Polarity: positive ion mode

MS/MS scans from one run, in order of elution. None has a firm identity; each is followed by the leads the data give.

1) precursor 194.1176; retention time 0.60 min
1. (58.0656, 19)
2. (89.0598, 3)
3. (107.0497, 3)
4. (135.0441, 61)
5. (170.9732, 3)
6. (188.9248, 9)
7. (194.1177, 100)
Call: Tentatively (4-carboxyphenyl)methyl-trimethylazanium, C[N+](C)(C)Cc1ccc(C(=O)O)cc1 (C11H16NO2, [M]+). Confidence 0.56.
Peaks:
58.0656 = C3H8N+
107.0497 = C7H7O+ (C4H9NO lost)
135.0441 = C8H7O2+ (C3H9N lost)
194.1177 = C11H16NO2+ precursor
Structure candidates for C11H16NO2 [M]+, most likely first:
(4-carboxyphenyl)methyl-trimethylazanium, C[N+](C)(C)Cc1ccc(C(=O)O)cc1, p=0.56
(3-carboxyphenyl)methyl-trimethylazanium, C[N+](C)(C)Cc1cccc(C(=O)O)c1, p=0.06
other, p=0.38

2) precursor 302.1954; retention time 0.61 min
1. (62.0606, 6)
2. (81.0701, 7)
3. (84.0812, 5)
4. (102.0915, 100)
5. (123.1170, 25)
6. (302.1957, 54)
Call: Tentatively CC1(C)CC(OC(=O)CCC(=O)O)CC(C)(C)N1CCO (C15H27NO5, [M+H]+). Confidence 0.65.
Peaks:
62.0606 = C2H8NO+
81.0701 = C6H9+
84.0812 = C5H10N+
102.0915 = C5H12NO+
123.1170 = C9H15+
302.1957 = C15H28NO5+ precursor
Structure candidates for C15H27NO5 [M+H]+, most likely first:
CC1(C)CC(OC(=O)CCC(=O)O)CC(C)(C)N1CCO, p=0.65
CC1(C)CC(O)CC(C)(C)N1CCOC(=O)CCC(=O)O, p=0.05
CCON1C(C)(C)CC(OC(=O)CCC(=O)O)CC1(C)C, p=0.04
CC(O)N1C(C)(C)CC(OC(=O)CCC(=O)O)CC1(C)C, p=0.03
other, p=0.23

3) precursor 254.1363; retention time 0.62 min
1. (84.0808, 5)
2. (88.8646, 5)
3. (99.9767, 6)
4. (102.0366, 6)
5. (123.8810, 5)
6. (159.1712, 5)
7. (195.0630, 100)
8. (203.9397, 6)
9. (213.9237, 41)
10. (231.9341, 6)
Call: Best ion formula, uncertain: C11H21NNaO4+. Confidence 0.62.
Peaks:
84.0808 = C5H10N+
195.0630 = C8H12NaO4+ (C3H9N lost)

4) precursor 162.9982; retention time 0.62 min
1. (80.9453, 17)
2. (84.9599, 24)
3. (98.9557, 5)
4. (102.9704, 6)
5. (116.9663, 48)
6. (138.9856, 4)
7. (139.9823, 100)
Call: Likely inorganic or metal-containing ion. This scan alone may not settle the call. Confidence 0.78.

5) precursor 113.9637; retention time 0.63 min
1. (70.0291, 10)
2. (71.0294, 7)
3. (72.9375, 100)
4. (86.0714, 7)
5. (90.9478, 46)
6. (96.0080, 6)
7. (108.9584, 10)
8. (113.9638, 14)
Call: Reads as iron adduct ion (FeC2H4NO+). Confidence 0.97.

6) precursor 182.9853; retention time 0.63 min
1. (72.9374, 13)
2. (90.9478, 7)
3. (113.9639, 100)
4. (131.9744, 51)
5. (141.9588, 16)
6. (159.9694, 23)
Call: Likely inorganic or metal-containing ion. Confidence 0.80.

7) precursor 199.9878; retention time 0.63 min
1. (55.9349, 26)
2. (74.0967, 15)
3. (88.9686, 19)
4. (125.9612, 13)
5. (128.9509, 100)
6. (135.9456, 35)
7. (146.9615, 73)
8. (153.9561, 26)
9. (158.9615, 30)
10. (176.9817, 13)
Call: Likely inorganic or metal-containing ion. Confidence 0.80.

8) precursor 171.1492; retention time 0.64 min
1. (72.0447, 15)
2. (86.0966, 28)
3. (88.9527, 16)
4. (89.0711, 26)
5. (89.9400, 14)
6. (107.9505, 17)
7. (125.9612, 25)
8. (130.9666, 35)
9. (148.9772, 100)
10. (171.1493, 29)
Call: Best ion formula, uncertain: C9H19N2O+. Much of the strong signal is not assigned to this ion.

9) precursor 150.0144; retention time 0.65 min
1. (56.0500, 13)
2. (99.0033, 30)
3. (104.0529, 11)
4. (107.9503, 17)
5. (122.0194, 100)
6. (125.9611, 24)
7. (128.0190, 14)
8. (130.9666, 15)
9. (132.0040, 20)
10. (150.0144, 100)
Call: Precursor loses H2O to 132.0040, CO to 122.0194.

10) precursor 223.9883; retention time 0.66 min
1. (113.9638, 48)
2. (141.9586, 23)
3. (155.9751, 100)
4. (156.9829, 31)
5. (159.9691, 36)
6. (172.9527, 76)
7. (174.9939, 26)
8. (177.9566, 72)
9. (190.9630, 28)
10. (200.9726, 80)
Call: Likely inorganic or metal-containing ion. Confidence 0.80.

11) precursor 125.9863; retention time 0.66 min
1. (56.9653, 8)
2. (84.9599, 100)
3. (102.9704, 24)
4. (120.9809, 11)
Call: Reads as calcium adduct ion (CaC3H4NO2+). Confidence 0.65.

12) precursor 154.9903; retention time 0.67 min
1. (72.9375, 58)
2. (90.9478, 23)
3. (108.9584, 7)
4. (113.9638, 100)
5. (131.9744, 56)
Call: Likely inorganic or metal-containing ion. Confidence 0.80.

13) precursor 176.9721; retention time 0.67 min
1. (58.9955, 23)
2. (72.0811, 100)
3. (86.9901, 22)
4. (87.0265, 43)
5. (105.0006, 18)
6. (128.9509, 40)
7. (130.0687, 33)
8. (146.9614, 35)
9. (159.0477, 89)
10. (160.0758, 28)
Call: Likely inorganic or metal-containing ion. This scan alone may not settle the call. Confidence 0.78.

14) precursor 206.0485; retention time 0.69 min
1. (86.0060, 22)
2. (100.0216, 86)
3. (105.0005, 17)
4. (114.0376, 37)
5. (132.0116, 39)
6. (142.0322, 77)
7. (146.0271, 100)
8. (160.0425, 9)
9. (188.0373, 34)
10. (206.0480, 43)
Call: Ion C7H12NO4S+, likely [M+H]+ of C7H11NO4S; structure open. Likely class: Carboxylic acids and derivatives. Confidence 0.83.
Peaks:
86.0060 = C3H4NS+
100.0216 = C4H6NS+
105.0005 = C3H5O2S+
114.0376 = C5H8NS+ (C2H4O4 lost)
132.0116 = C4H6NO2S+ (C3H6O2 lost)
142.0322 = C6H8NOS+ (CH2O2 + H2O lost)
146.0271 = C5H8NO2S+ (C2H4O2 lost)
160.0425 = C6H10NO2S+ (CH2O2 lost)
188.0373 = C7H10NO3S+ (H2O lost)
206.0480 = C7H12NO4S+ precursor
Structure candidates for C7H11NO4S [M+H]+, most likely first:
CC(C(=O)O)C1NC(C(=O)O)CS1 (in silico), p=0.09
CC(=O)C(O)C1NC(C(=O)O)CS1 (in silico), p=0.06
other, p=0.85

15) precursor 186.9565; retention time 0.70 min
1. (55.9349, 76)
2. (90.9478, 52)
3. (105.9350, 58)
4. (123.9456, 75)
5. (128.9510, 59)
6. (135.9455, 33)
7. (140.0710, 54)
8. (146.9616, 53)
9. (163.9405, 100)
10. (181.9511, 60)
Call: Likely inorganic or metal-containing ion. Confidence 0.80.

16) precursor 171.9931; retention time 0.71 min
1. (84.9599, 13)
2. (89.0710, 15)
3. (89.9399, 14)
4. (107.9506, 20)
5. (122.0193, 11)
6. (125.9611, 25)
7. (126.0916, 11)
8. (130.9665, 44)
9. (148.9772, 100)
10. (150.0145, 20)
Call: Likely inorganic or metal-containing ion. Confidence 0.80.

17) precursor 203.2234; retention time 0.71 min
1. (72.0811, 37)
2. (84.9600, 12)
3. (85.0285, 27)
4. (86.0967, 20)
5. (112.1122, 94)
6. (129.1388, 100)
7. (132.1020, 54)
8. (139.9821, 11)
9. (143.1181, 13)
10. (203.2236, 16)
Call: C10H26N4, seen as [M+H]+; assigned to Spermine, NCCCNCCCCNCCCN. Much of the strong signal is not assigned to this ion.

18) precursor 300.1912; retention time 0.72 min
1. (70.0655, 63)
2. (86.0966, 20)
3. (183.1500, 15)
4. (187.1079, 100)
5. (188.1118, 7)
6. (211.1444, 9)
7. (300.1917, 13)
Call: Ion C14H26N3O4+, likely [M+H]+ of C14H25N3O4; structure open. Likely class: Carboxylic acids and derivatives. Confidence 1.00.
Peaks:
70.0655 = C4H8N+
86.0966 = C5H12N+
183.1500 = C10H19N2O+
187.1079 = C8H15N2O3+
211.1444 = C11H19N2O2+ (C3H7NO2 lost)
300.1917 = C14H26N3O4+ precursor
Structure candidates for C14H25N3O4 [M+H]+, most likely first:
Ile-Pro-Ala, CCC(C)C(N)C(=O)N1CCCC1C(=O)NC(C)C(=O)O, p=0.16
Leu-Pro-Ala, CC(C)CC(N)C(=O)N1CCCC1C(=O)NC(C)C(=O)O, p=0.11
other, p=0.73

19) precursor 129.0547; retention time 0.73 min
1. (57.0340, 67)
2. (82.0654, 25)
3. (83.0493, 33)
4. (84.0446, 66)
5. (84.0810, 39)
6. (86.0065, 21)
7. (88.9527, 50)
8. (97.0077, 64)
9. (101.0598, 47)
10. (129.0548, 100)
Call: Precursor loses CO to 101.0598, CH2O2 to 83.0493. Fragments with one fitting formula: 101.0598 C5H9O2+, 84.0446 C4H6NO+, 83.0493 C5H7O+, 57.0340 C3H5O+. Commonly read as 84.0446 (glutamate or glutamine fragment), though other structures fit.

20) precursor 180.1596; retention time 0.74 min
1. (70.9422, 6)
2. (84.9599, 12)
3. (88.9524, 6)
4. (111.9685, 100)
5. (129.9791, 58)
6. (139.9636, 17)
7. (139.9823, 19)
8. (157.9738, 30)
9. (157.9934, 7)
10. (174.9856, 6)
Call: Likely inorganic or metal-containing ion. Confidence 0.80.

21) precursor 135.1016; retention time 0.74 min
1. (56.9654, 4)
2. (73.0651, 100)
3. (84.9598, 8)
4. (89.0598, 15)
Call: [M+H]+ of C6H14O3, probably 2-(2-Ethoxyethoxy)ethanol, CCOCCOCCO. Likely class: Organooxygen compounds. Confidence 0.80.
Peaks:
73.0651 = C4H9O+ from *CCOCC
89.0598 = C4H9O2+ (C2H6O lost)
Structure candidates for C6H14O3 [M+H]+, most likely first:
2-(2-Ethoxyethoxy)ethanol, CCOCCOCCO, p=0.80
other, p=0.20

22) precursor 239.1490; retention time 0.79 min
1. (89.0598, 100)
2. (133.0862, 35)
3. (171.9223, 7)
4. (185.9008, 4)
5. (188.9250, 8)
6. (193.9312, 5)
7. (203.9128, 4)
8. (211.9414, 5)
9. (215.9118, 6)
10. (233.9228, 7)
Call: [M+H]+ of C10H22O6, probably pentaethylene glycol, OCCOCCOCCOCCOCCO. Confidence 0.71.
Peaks:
89.0598 = C4H9O2+ from *CCOCCO
133.0862 = C6H13O3+ from *CCOCCOCCO
Structure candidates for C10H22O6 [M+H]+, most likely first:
pentaethylene glycol, OCCOCCOCCOCCOCCO, p=0.71
other, p=0.29

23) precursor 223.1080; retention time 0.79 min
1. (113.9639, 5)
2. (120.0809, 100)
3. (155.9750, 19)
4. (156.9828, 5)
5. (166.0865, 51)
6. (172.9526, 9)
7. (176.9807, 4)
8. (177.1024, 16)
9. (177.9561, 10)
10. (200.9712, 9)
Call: Likely Glycyl-phenylalanine, NCC(=O)NC(Cc1ccccc1)C(=O)O or a close isomer (C11H14N2O3, [M+H]+). Likely class: Carboxylic acids and derivatives. Confidence 0.88.
Peaks:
120.0809 = C8H10N+
166.0865 = C9H12NO2+ (C2H3NO lost)
177.1024 = C10H13N2O+ (CH2O2 lost)
Structure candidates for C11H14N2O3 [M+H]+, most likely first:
Glycyl-phenylalanine, NCC(=O)NC(Cc1ccccc1)C(=O)O, p=0.88
other, p=0.12

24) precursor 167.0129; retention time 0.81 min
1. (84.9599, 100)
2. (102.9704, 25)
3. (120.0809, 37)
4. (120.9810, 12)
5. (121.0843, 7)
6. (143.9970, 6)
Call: Reads as calcium adduct ion (CaC5H7N2O2+). Confidence 0.86.

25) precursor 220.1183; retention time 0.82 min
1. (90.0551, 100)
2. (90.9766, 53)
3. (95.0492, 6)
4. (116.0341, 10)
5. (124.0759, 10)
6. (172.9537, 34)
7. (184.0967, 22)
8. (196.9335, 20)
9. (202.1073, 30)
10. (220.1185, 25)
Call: [M+H]+ of C9H17NO5, probably pantothenic acid, CC(C)(CO)C(O)C(=O)NCCC(=O)O. Confidence 0.83.
Peaks:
90.0551 = C3H8NO2+
95.0492 = C6H7O+
116.0341 = C4H6NO3+ from *C(=O)NCCC(=O)O
124.0759 = C7H10NO+ (C2H8O4 lost)
184.0967 = C9H14NO3+ (2 H2O lost)
202.1073 = C9H16NO4+ (H2O lost)
220.1185 = C9H18NO5+ precursor
Structure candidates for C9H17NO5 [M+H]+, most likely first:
pantothenic acid, CC(C)(CO)C(O)C(=O)NCCC(=O)O, p=0.83
other, p=0.17

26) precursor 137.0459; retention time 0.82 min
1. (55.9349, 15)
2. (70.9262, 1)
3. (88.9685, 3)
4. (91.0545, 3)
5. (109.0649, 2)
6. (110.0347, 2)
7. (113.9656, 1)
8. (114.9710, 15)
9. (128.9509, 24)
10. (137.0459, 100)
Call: Best ion formula, uncertain: C5H5N4O+. This scan alone may not settle the call.

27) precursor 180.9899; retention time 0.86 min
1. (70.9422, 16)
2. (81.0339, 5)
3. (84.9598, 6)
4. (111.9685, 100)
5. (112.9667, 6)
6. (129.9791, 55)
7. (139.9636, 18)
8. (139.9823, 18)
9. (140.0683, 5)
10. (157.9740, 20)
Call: Likely inorganic or metal-containing ion. Confidence 0.80.

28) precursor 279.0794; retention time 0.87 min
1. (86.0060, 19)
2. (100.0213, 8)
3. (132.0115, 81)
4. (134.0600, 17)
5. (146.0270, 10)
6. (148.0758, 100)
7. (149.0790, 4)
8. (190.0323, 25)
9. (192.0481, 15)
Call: Tentatively O=C(O)C1CSC(Cc2c[nH]c3ccc(O)cc23)N1 (C13H14N2O3S, [M+H]+). Likely class: Carboxylic acids and derivatives. Confidence 0.70.
Peaks:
86.0060 = C3H4NS+
100.0213 = C4H6NS+
132.0115 = C4H6NO2S+
134.0600 = C8H8NO+
146.0270 = C5H8NO2S+
148.0758 = C9H10NO+
190.0323 = C10H8NOS+ (C3H7NO2 lost)
192.0481 = C10H10NOS+ (C3H5NO2 lost)
Structure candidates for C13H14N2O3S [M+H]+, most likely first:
O=C(O)C1CSC(Cc2c[nH]c3ccc(O)cc23)N1, p=0.70
other, p=0.30

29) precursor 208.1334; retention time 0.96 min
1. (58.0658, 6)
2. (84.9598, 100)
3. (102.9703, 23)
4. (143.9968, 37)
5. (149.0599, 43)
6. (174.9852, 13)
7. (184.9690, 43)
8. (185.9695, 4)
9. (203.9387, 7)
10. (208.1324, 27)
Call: Best ion formula, uncertain: C12H18NO2+. Much of the strong signal is not assigned to this ion.

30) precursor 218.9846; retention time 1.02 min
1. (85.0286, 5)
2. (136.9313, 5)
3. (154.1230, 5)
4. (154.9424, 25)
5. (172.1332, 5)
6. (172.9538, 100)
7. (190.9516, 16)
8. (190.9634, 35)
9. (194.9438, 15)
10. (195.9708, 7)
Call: Likely inorganic or metal-containing ion. Confidence 0.80.
